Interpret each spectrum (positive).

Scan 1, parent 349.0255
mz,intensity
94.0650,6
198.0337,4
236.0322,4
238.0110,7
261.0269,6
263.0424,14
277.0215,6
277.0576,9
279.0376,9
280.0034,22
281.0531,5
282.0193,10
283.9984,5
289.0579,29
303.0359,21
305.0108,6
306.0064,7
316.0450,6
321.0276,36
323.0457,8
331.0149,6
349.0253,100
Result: Neutral losses: H2O to 331.0149. Low-mass fragments fit 94.0650 C6H8N+. Elutes at 134 s.

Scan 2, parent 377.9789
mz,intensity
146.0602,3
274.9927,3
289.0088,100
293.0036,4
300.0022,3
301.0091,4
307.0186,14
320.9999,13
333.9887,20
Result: Candidate ion formulas, none certain: C10H9N3O9PS+ (score 0.11, explains 79%). Neutral losses: CO2 to 333.9887. Elutes at 152 s.

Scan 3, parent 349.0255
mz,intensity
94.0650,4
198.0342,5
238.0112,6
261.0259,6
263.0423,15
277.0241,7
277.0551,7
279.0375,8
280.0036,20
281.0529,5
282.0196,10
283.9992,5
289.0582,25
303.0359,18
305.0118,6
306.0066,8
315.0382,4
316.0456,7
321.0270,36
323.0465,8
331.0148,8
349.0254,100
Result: Neutral losses: H2O to 331.0148, H2S to 315.0382. Low-mass fragments fit 94.0650 C6H8N+. Elutes at 161 s.

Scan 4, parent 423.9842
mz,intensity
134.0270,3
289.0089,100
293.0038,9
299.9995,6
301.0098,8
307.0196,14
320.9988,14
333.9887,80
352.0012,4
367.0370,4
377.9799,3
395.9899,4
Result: Candidate ion formulas, none certain: C17H15BrNO5S+ (score 0.35, explains 83%). Elutes at 153 s.

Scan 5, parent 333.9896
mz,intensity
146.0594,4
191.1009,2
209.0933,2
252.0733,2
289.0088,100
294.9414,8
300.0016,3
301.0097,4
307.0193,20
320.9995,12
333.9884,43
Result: Candidate ion formulas, none certain: C15H13BrNOS+ (score 0.31, explains 51%). Elutes at 152 s.

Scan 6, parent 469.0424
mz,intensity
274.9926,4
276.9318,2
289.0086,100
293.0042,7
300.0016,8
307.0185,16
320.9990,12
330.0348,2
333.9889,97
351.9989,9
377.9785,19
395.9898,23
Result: Candidate ion formulas, none certain: C18H14N4NaO8S+ (score 0.11, explains 93%). Neutral losses: C3H9NO2 to 377.9785. Elutes at 159 s.

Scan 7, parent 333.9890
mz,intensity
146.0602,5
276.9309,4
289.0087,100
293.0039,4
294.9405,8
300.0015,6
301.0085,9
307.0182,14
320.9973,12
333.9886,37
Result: Candidate ion formulas, none certain: C15H13BrNOS+ (score 0.19, explains 60%). Elutes at 157 s.

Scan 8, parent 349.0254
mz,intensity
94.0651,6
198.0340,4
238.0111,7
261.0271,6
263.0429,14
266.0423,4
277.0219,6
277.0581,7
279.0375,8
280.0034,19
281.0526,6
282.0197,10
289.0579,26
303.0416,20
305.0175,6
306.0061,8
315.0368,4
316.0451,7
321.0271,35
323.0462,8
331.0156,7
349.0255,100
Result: Neutral losses: H2O to 331.0156, H2S to 315.0368. Low-mass fragments fit 94.0651 C6H8N+. Elutes at 145 s.

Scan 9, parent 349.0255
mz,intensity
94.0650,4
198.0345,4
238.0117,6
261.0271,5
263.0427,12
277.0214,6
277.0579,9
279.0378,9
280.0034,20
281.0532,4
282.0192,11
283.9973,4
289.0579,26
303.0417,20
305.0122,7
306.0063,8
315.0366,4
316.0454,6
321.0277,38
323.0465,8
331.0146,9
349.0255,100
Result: Neutral losses: H2O to 331.0146. Low-mass fragments fit 94.0650 C6H8N+. Elutes at 151 s.

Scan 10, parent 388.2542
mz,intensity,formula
89.0596,100,C4H9O2+ (*CCOCCO)
133.0857,66,C6H13O3+ (*CCOCCOCCO)
175.8122,4,
177.1119,23,C8H17O4+ (*CCOCCOCCOCCO)
277.9887,6,
279.0378,13,
303.0190,14,
360.8348,4,
365.0204,37,
371.2276,28,C16H35O9+ loss of NH3
378.1169,4,
Result: [M+NH4]+ of C16H34O9, probably Octaethylene glycol, OCCOCCOCCOCCOCCOCCOCCOCCO. (p = 0.87). Elutes at 120 s.
Chance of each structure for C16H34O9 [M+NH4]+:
Octaethylene glycol, OCCOCCOCCOCCOCCOCCOCCOCCO: 0.87
something else: 0.13

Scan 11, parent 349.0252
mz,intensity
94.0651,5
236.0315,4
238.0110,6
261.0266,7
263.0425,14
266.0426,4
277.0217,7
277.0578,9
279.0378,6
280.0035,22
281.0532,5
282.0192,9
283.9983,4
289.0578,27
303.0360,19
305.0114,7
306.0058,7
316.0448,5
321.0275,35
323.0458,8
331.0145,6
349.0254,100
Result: Neutral losses: H2O to 331.0145. Low-mass fragments fit 94.0651 C6H8N+. Elutes at 129 s.

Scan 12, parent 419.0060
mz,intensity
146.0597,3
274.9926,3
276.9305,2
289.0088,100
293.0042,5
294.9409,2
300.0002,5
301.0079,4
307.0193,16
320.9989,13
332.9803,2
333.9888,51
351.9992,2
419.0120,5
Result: Likely iron adduct ion: FeC17H15O9+. (p = 0.53). Elutes at 150 s.

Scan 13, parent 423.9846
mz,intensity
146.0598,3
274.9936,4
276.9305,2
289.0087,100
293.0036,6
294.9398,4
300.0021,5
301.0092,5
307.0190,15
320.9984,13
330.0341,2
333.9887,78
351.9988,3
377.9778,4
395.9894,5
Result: Candidate ion formulas, none certain: C17H15BrNO5S+ (score 0.13, explains 87%). Elutes at 159 s.

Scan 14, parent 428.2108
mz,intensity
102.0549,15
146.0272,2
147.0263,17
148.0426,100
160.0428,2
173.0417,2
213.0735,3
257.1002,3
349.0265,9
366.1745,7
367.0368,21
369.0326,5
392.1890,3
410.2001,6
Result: Candidate ion formulas, none certain: C21H34NO6S+ (score 0.19, explains 67%). Low-mass fragments fit 102.0549 C4H8NO2+. Elutes at 157 s.

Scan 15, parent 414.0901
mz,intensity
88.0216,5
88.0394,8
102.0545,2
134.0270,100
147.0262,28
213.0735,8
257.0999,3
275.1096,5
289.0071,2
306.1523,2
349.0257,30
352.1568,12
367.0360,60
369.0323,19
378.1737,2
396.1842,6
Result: Neutral losses: C2H7N to 369.0323. Low-mass fragments fit 88.0394 C3H6NO2+. Elutes at 152 s.

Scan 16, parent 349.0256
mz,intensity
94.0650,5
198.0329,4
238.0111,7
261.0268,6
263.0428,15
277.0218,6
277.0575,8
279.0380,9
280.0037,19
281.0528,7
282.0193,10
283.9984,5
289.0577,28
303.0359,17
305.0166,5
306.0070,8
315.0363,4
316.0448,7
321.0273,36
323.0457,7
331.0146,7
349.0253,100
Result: Neutral losses: H2O to 331.0146. Low-mass fragments fit 94.0650 C6H8N+. Elutes at 156 s.

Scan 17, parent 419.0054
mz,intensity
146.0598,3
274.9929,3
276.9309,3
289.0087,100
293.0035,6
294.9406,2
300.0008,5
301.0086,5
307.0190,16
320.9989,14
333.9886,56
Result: Likely iron adduct ion: FeC17H15O9+. (p = 0.53). Elutes at 166 s.

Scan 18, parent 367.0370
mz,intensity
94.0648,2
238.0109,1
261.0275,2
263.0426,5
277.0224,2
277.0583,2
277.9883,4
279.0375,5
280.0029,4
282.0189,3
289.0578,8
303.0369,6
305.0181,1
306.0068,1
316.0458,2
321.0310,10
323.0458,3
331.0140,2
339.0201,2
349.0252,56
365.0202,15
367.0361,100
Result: Neutral losses: H2O to 349.0252, CH2O2 to 321.0310. Elutes at 136 s.

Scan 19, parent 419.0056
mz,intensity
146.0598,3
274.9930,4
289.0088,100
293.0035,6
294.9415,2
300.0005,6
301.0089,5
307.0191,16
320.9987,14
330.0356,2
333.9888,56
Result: Likely iron adduct ion: FeC17H15O9+. (p = 0.53). Elutes at 156 s.

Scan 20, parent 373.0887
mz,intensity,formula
87.0443,6,C4H7O2+
88.0217,4,
92.8980,3,
102.0547,22,C4H8NO2+
121.0282,100,C7H5O2+
122.0093,5,C3H8NS2+
148.0425,88,C5H10NO2S+
150.0580,4,
150.9878,3,
176.0709,6,C10H10NO2+
182.0303,72,C5H12NO2S2+
192.0646,24,C10H10NO3+
194.1552,2,
206.0273,5,C10H8NO2S+
206.0808,3,
224.0371,11,C10H10NO3S+
226.0541,3,
265.1155,3,
311.2093,3,
326.8133,3,
Result: Best ion formula, uncertain: C15H21N2O5S2+. This ion alone may not settle the call. (p = 0.89). Elutes at 122 s.

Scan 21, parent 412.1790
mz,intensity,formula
88.0216,21,C3H6NS+
101.0055,10,C4H5OS+
102.0549,11,C4H8NO2+
114.0372,22,C5H8NS+
129.0698,6,C10H9+
132.0477,6,C5H10NOS+
134.0269,25,C4H8NO2S+
136.0425,3,
147.0109,5,C5H7O3S+
157.0649,14,C11H9O+
160.0427,100,C6H10NO2S+
167.0856,3,
178.0532,42,C6H12NO3S+
181.0649,3,
181.1011,3,
195.1168,7,C15H15+
205.1013,5,C16H13+
223.1118,9,C16H15O+
241.1219,7,C16H17O2+
259.1326,21,C16H19O3+
349.0256,5,
367.0364,11,
Result: Best ion formula, uncertain: C20H30NO6S+. This ion alone may not settle the call. (p = 0.60). Elutes at 164 s.

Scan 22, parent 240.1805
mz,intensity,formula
89.0597,59,C4H9O2+
107.0700,3,
133.0857,35,
134.0267,12,
146.0270,2,
151.0962,3,
177.1120,8,C8H17O4+ loss of C2H9NO
195.1224,100,C8H19O5+ loss of C2H7N
216.9679,2,
Result: [M+NH4]+ of C10H22O5, probably 3,6,9,12-Tetraoxatetradecan-1-ol, CCOCCOCCOCCOCCO. (p = 0.72). Elutes at 37 s.
Chance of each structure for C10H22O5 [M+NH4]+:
3,6,9,12-Tetraoxatetradecan-1-ol, CCOCCOCCOCCOCCO: 0.72
something else: 0.28

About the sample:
Species: Pseudomonas
Mass spectrometer: Q Exactive
Fraction: 16
Dataset: Fractions Pseudomonas
MassIVE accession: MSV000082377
